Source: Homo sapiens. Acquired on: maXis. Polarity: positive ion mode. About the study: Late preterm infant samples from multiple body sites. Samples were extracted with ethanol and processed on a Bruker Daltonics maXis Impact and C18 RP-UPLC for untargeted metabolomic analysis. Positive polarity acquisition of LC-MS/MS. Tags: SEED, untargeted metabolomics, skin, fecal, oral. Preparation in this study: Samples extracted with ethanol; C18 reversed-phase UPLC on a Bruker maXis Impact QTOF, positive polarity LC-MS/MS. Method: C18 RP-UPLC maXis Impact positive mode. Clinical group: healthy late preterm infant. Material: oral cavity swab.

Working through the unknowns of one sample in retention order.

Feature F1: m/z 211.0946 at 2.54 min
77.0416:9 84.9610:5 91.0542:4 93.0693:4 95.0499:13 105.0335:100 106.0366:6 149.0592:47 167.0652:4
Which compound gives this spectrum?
[M+H]+ of C11H14O4; best candidate, uncertain: 2-(2-Hydroxyethoxy)ethyl benzoate, O=C(OCCOCCO)c1ccccc1. Likely class: Benzene and substituted derivatives.
Ranked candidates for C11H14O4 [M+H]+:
  2-(2-Hydroxyethoxy)ethyl benzoate, O=C(OCCOCCO)c1ccccc1 55%
  something else 45%

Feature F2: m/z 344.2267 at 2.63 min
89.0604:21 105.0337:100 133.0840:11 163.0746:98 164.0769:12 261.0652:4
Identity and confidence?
Assigned ions: 163.0746 C10H11O2+, 133.0840 C6H13O3+, 105.0337 C7H5O+, 89.0604 C4H9O2+. Likely heptaethylene glycol, OCCOCCOCCOCCOCCOCCOCCO (C14H30O8, [M+NH4]+). Likely class: Organooxygen compounds.
Ranked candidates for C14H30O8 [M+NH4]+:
  heptaethylene glycol, OCCOCCOCCOCCOCCOCCOCCO 87%
  something else 13%

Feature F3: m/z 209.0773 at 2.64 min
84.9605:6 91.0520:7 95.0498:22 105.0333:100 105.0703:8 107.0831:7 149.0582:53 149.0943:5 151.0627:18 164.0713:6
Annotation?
Ion C9H14NaO4+, likely [M+Na]+ of C9H14O4; structure open. Another ion of the same compound would help confirm this.

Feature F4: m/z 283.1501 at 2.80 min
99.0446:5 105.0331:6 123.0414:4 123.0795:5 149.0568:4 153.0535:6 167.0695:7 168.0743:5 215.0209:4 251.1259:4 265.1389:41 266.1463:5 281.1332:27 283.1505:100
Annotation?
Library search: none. Ranked ion formulas (unconfirmed): C10H23N2O7+, score 0.27. Losses from the precursor: H2O to 265.1389.

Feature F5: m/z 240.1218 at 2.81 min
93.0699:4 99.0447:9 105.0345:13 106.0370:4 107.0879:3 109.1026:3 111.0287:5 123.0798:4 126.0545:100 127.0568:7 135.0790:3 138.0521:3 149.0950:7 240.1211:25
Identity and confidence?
Ion C12H18NO4+, likely [M+H]+ of C12H17NO4; structure open.

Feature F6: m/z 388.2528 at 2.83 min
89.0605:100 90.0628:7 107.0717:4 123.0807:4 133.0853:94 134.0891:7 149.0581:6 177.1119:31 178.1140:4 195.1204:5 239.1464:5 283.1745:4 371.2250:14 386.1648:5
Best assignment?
Likely Octaethylene glycol, OCCOCCOCCOCCOCCOCCOCCOCCO (C16H34O9, [M+NH4]+).
Ranked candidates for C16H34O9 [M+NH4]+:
  Octaethylene glycol, OCCOCCOCCOCCOCCOCCOCCOCCO 88%
  something else 12%

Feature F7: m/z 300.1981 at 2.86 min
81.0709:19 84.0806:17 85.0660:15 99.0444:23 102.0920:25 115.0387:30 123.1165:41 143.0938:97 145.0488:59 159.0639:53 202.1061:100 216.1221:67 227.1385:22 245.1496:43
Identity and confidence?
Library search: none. Formula: undetermined. By mass alone: 84.0806 C5H10N+, 81.0709 C6H9+. Commonly read as 84.0806 (lysine or pipecolate immonium), though other structures fit.

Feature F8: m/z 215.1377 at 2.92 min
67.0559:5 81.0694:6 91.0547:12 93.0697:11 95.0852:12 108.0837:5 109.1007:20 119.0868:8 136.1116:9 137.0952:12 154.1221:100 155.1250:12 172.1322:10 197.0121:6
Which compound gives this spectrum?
[M+H]+ of C10H18N2O3; best candidate, uncertain: Dethiobiotin, CC1NC(=O)NC1CCCCCC(=O)O. This scan alone may not settle the call.
Ranked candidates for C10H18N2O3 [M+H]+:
  Dethiobiotin, CC1NC(=O)NC1CCCCCC(=O)O 54%
  something else 46%

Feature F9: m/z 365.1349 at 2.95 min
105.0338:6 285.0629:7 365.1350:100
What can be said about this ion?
Composition C20H22NaO5+; not identified further. Another ion of the same compound would help confirm this.

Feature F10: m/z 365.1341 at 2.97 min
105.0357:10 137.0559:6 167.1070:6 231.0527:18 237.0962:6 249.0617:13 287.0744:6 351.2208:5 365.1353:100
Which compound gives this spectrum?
Composition C20H22NaO5+; not identified further. Another ion of the same compound would help confirm this.

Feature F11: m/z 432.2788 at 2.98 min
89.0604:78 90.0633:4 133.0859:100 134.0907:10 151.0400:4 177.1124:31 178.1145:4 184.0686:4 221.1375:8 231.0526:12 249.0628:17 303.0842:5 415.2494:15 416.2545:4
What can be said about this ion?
Likely Nonaethylene glycol, OCCOCCOCCOCCOCCOCCOCCOCCOCCO (C18H38O10, [M+NH4]+). Likely class: Organooxygen compounds.
Ranked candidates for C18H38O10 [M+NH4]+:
  Nonaethylene glycol, OCCOCCOCCOCCOCCOCCOCCOCCOCCO 84%
  something else 16%

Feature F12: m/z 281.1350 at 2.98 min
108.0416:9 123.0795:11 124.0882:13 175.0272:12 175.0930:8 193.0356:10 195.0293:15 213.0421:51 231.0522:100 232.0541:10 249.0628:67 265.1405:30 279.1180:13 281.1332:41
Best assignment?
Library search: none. Formula: undetermined.

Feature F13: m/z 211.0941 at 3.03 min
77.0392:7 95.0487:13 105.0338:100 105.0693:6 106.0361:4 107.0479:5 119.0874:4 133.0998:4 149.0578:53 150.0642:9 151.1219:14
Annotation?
Fragment formulas: 149.0578 C9H9O2+, 107.0479 C7H7O+, 105.0693 C8H9+, 105.0338 C7H5O+, 95.0487 C6H7O+, 77.0392 C6H5+. Likely 2-(2-Hydroxyethoxy)ethyl benzoate, O=C(OCCOCCO)c1ccccc1 (C11H14O4, [M+H]+). Likely class: Benzene and substituted derivatives.
Ranked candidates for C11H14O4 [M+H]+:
  2-(2-Hydroxyethoxy)ethyl benzoate, O=C(OCCOCCO)c1ccccc1 74%
  something else 26%

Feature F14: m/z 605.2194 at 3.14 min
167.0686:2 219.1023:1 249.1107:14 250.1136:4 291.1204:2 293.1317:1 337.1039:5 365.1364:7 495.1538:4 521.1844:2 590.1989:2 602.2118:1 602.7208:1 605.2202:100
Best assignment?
Fragments: 365.1364 C20H22NaO5+, 337.1039 C18H18NaO5+. [M+Na]+ of C28H38O13; a weak lead is COc1cc(C2c3c(cc(OC)c(OC)c3O)CC(CO)C2COC2OC(CO)C(O)C(O)C2O)cc(OC)c1O or something close to it.
Ranked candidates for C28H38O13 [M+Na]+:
  Lyoniresinol 9'-glucoside, COc1cc(C2c3c(cc(OC)c(O)c3OC)CC(CO)C2COC2OC(CO)C(O)C(O)C2O)cc(OC)c1O 30%
  Lyoniresinol 9-glucoside, COc1cc(C2c3c(cc(OC)c(O)c3OC)CC(COC3OC(CO)C(O)C(O)C3O)C2CO)cc(OC)c1O 13%
  COc1cc(C2c3c(cc(OC)c(OC)c3O)CC(CO)C2COC2OC(CO)C(O)C(O)C2O)cc(OC)c1O 8%
  COc1cc(C2c3cc(OC)c(OC4OC(CO)C(O)C(O)C4O)c(OC)c3CC(CO)C2CO)cc(OC)c1O 8%
  something else 41%

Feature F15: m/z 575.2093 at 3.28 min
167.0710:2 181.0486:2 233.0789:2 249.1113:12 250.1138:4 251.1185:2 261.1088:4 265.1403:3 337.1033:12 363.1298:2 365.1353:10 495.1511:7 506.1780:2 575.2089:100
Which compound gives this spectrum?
[M+Na]+ of C27H36O12; probably Lyoniside, COc1cc(C2c3c(cc(OC)c(O)c3OC)CC(CO)C2COC2OCC(O)C(O)C2O)cc(OC)c1O or a near isomer.
Ranked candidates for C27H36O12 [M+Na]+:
  Lyoniside, COc1cc(C2c3c(cc(OC)c(O)c3OC)CC(CO)C2COC2OCC(O)C(O)C2O)cc(OC)c1O 42%
  something else 58%

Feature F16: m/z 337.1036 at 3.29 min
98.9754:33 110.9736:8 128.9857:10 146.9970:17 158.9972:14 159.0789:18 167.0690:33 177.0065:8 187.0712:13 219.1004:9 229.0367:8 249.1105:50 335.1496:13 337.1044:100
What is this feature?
Reads as calcium adduct ion (CaC11H23NO8+).

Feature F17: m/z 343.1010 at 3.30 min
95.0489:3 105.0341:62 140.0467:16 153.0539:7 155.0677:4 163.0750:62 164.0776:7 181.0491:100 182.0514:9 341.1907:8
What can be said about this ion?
[M+H-H2O]+ of C15H20O10; a weak lead is COc1cc(C(=O)OCC2OC(O)C(O)C(O)C2O)cc(OC)c1O or something close to it.
Ranked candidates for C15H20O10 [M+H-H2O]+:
  COc1cc(C(=O)OCC2OC(O)C(O)C(O)C2O)cc(OC)c1O 42%
  Benzoic acid + 1O, 2MeO, O-Hex, COc1cc(C(=O)OC2OC(CO)C(O)C(O)C2O)cc(OC)c1O 8%
  COc1cc(C(=O)OC2C(O)OC(CO)C(O)C2O)cc(OC)c1O 3%
  COc1cc(C(=O)OC2C(O)C(O)OC(CO)C2O)cc(OC)c1O (in silico) 3%
  something else 44%

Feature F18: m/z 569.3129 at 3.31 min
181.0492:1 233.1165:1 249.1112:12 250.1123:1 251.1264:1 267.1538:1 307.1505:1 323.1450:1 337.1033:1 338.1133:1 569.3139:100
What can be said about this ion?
Likely dodecaethylene glycol, OCCOCCOCCOCCOCCOCCOCCOCCOCCOCCOCCOCCO (C24H50O13, [M+Na]+). Another ion of the same compound would help confirm this.

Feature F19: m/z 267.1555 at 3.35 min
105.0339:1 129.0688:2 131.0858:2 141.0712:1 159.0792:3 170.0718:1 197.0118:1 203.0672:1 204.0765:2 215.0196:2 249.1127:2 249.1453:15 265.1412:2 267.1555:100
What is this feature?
Ion C13H24NaO4+, likely [M+Na]+ of C13H24O4; structure open.
Ranked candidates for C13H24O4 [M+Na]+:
  Brassylic acid, O=C(O)CCCCCCCCCCCC(=O)O 27%
  something else 73%

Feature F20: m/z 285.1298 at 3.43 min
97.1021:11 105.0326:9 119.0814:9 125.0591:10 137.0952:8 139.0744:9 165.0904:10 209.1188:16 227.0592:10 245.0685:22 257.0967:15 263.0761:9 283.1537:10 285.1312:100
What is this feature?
Composition C12H22NaO6+; not identified further. Another ion of the same compound would help confirm this.

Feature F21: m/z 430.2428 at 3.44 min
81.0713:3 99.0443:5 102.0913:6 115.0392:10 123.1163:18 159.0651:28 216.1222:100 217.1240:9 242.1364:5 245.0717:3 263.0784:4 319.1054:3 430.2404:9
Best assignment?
Likely COC(=O)CCC(=O)OCCN1C(C)(C)CC(OC(=O)CCC(=O)OC)CC1(C)C (C21H35NO8, [M+H]+). Likely class: Carboxylic acids and derivatives.
Ranked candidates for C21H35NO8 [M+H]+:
  COC(=O)CCC(=O)OCCN1C(C)(C)CC(OC(=O)CCC(=O)OC)CC1(C)C 78%
  something else 22%

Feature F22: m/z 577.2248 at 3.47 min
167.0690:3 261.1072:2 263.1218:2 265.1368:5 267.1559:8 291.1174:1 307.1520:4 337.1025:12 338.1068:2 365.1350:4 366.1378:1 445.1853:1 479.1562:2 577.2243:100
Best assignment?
[M+Na]+ of C27H38O12; a weak lead is Ssioriside, COc1cc(CC(CO)C(COC2OCC(O)C(O)C2O)Cc2cc(OC)c(O)c(OC)c2)cc(OC)c1O or something close to it. Another ion of the same compound would help confirm this.

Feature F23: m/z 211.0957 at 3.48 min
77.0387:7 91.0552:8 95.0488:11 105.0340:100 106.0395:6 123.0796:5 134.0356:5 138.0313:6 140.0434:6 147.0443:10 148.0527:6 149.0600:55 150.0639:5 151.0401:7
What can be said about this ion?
Likely 2-(2-Hydroxyethoxy)ethyl benzoate, O=C(OCCOCCO)c1ccccc1 (C11H14O4, [M+H]+). Likely class: Benzene and substituted derivatives.
Ranked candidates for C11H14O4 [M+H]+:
  2-(2-Hydroxyethoxy)ethyl benzoate, O=C(OCCOCCO)c1ccccc1 72%
  something else 28%

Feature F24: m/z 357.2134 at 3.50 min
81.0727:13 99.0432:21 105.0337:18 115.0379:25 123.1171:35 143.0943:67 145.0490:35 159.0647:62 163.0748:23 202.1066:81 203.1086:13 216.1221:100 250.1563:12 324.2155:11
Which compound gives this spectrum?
Reads as magnesium adduct ion (MgC17H34N2O2Cl+).

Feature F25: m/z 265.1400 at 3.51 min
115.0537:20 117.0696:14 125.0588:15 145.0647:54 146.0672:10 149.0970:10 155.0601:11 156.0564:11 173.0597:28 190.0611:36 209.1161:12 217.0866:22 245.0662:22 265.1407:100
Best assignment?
Ion C13H22NaO4+, likely [M+Na]+ of C13H22O4; structure open. This scan alone may not settle the call.

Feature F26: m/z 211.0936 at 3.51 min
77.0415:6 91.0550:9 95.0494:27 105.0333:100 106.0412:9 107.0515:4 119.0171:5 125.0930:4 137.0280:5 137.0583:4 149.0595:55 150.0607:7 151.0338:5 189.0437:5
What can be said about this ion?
[M+Na]+ of C9H16O4; best candidate, uncertain: Azelaic acid, O=C(O)CCCCCCCC(=O)O. Another ion of the same compound would help confirm this.

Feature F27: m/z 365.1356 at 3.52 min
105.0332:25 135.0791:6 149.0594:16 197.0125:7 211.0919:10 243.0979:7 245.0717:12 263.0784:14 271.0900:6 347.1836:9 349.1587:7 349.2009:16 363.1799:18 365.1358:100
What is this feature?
Tentative composition C20H22NaO5+. This scan alone may not settle the call.

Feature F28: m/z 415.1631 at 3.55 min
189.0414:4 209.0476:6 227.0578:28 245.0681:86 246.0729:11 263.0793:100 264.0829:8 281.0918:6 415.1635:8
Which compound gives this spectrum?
Tentative composition C19H27O10+. Possibly formed in the source. Much of the strong signal is not assigned to this ion.

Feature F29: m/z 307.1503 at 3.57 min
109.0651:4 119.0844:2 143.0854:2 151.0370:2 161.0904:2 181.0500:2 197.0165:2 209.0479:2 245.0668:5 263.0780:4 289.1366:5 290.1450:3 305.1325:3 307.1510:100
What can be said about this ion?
Composition C15H24NaO5+; not identified further. This scan alone may not settle the call.
